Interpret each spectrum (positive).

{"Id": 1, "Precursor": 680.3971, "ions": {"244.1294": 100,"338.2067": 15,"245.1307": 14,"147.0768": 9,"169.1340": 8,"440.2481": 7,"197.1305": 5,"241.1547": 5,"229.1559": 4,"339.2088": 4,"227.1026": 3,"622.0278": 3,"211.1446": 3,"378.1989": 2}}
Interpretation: C32H54N7O9+; most likely C32H53N7O9 as [M+H]+. No structure assigned. Eluted at 343 s.
Peaks: 147.0768 = C5H11N2O3+; 169.1340 = C9H17N2O+; 197.1305 = C10H17N2O2+; 241.1547 = C12H21N2O3+; 244.1294 = C10H18N3O4+; 440.2481 = C15H34N7O8+

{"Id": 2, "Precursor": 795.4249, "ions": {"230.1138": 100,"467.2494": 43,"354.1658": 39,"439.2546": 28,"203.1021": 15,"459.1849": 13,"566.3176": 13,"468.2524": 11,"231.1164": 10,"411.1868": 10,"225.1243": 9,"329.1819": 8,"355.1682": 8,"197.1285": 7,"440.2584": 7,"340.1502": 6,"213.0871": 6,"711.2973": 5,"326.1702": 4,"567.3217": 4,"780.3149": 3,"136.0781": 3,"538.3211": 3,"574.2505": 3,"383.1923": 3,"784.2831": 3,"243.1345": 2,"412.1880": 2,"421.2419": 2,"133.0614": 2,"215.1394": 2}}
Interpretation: C36H59N8O12+; most likely C36H58N8O12 as [M+H]+. No structure assigned. Eluted at 347 s.
Peaks: 197.1285 = C10H17N2O2+; 213.0871 = C9H13N2O4+; 225.1243 = C11H17N2O3+; 230.1138 = C9H16N3O4+; 459.1849 = C17H27N6O9+
Chance of each structure for C36H58N8O12 [M+H]+: CCC(C)C(NC(=O)C(CCC(=O)O)NC(=O)C(CC(C)C)NC(=O)C1CCC(=O)N1)C(=O)NC(C(=O)N1CCCC1C(=O)NC(CC(N)=O)C(=O)O)C(C)C (in silico) 8%; CCC(C)C(NC(=O)C1CCC(=O)N1)C(=O)NC(CCC(=O)O)C(=O)NC(C(=O)NC(C(=O)N1CCCC1C(=O)NC(CC(N)=O)C(=O)O)C(C)C)C(C)CC (in silico) 3%; other 89%

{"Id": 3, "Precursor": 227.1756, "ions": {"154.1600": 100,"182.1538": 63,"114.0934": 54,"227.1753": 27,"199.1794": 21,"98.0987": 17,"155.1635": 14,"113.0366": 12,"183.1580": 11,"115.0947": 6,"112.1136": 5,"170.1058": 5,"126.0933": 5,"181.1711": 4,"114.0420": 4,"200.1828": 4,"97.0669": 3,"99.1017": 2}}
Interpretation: Ion formula probably C12H23N2O2+. This spectrum alone may not be enough to confirm it. Eluted at 350 s.
Peaks: 154.1600 = C10H20N+ (C2H3NO2 lost); 181.1711 = C11H21N2+ (CH2O2 lost); 182.1538 = C11H20NO+ (CH3NO lost); 227.1753 = C12H23N2O2+ (precursor)

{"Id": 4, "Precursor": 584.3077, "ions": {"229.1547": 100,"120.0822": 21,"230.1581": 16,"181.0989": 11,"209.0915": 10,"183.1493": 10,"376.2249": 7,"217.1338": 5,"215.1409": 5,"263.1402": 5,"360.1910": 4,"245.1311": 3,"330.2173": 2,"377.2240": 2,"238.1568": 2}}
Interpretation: C30H42N5O7+; most likely C30H41N5O7 as [M+H]+. No structure assigned. Class: Polypeptides. Eluted at 351 s.
Peaks: 120.0822 = C8H10N+; 181.0989 = C9H13N2O2+; 183.1493 = C10H19N2O+; 215.1409 = C10H19N2O3+; 217.1338 = C13H17N2O+; 229.1547 = C11H21N2O3+; 263.1402 = C14H19N2O3+; 376.2249 = C20H30N3O4+

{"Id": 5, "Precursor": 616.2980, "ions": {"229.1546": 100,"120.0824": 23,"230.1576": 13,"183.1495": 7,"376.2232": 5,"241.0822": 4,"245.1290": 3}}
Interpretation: C30H42N5O9+; most likely C30H41N5O9 as [M+H]+. No structure assigned. Eluted at 353 s.
Peaks: 183.1495 = C10H19N2O+; 376.2232 = C20H30N3O4+
Chance of each structure for C30H41N5O9 [M+H]+: CCC(C)C(NC(=O)C1CCCN1C(=O)C(Cc1ccccc1)NC(=O)C(CCC(=O)O)NC(=O)C1CCC(=O)N1)C(=O)O (in silico) 7%; CC(C)CC(NC(=O)C1CCCN1C(=O)C(Cc1ccccc1)NC(=O)C(CCC(=O)O)NC(=O)C1CCC(=O)N1)C(=O)O (in silico) 4%; other 89%

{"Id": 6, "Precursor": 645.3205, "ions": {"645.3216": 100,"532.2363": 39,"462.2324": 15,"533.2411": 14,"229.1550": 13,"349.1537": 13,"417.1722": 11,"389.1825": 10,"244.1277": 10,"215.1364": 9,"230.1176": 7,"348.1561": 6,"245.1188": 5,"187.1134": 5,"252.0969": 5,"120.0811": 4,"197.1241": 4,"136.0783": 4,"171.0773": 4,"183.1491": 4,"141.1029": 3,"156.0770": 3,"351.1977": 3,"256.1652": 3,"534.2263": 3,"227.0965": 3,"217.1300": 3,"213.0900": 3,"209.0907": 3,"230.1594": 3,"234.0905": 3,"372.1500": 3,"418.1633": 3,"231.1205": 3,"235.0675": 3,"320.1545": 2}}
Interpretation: C29H46N6NaO9+; most likely C29H46N6O9 as [M+Na]+. No structure assigned. Eluted at 357 s.
Peaks: 120.0811 = C8H10N+; 141.1029 = C7H13N2O+; 156.0770 = C6H10N3O2+; 171.0773 = C7H11N2O3+; 183.1491 = C10H19N2O+; 187.1134 = C13H15O+; 197.1241 = C5H17N4O4+; 209.0907 = C8H14N2NaO3+; 217.1300 = C8H17N4O3+; 229.1550 = C11H21N2O3+; 234.0905 = C14H13NNaO+; 235.0675 = C6H11N4O6+; 245.1188 = C15H17O3+; 252.0969 = C9H15N3NaO4+; 320.1545 = C9H23N5NaO6+; 372.1500 = C12H23N5NaO7+; 418.1633 = C20H24N3O7+; 645.3216 = C29H46N6NaO9+ (precursor)

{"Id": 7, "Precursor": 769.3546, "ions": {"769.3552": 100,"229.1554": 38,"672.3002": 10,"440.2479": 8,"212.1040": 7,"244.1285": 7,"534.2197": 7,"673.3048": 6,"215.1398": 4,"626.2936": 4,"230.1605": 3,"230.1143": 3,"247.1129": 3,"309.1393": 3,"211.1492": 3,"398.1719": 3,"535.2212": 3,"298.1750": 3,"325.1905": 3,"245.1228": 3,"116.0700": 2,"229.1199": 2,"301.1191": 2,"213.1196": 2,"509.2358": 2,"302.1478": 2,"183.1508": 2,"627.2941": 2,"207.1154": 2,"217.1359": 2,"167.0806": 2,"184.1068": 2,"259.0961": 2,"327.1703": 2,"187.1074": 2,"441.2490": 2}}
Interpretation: C39H50N6NaO9+; most likely C39H50N6O9 as [M+Na]+. No structure assigned. Another ion of the same compound would help confirm this. Eluted at 358 s.
Peaks: 167.0806 = C6H12N2NaO2+; 183.1508 = C10H19N2O+; 184.1068 = C6H15N3NaO2+; 211.1492 = C16H19+; 212.1040 = C9H14N3O3+; 213.1196 = C5H17N4O5+; 215.1398 = C10H19N2O3+; 229.1554 = C11H21N2O3+; 230.1143 = C9H16N3O4+; 244.1285 = C8H19N3NaO4+; 672.3002 = C34H43N5NaO8+ (C5H7NO lost); 769.3552 = C39H50N6NaO9+ (precursor)

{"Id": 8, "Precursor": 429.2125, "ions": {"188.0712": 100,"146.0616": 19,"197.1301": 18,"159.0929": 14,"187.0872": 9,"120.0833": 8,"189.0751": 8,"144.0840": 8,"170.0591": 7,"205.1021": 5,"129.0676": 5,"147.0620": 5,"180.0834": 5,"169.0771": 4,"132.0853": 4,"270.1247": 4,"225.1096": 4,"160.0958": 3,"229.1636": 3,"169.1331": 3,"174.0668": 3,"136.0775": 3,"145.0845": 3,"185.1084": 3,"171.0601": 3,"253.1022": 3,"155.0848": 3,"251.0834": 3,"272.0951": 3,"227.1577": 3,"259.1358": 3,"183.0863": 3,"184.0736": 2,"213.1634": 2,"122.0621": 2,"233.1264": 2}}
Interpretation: C22H29N4O5+; most likely C22H28N4O5 as [M+H]+. No structure assigned. Eluted at 360 s.
Peaks: 146.0616 = C9H8NO+; 159.0929 = C10H11N2+; 169.0771 = C11H9N2+; 187.0872 = C11H11N2O+; 188.0712 = C11H10NO2+; 197.1301 = C10H17N2O2+; 205.1021 = C16H13+; 270.1247 = C15H16N3O2+

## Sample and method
Organism: Cutibacterium acnes
Mass spectrometer: maXis
Study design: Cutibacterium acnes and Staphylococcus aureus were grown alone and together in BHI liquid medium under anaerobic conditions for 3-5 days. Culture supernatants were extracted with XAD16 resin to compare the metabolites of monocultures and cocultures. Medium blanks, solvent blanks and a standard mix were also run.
Setting: anaerobic culture
Strain: KPA171202
Medium: BHI liquid medium
Treatment: monoculture
Method: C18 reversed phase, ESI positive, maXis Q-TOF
Material: culture supernatant XAD16 extract
Study: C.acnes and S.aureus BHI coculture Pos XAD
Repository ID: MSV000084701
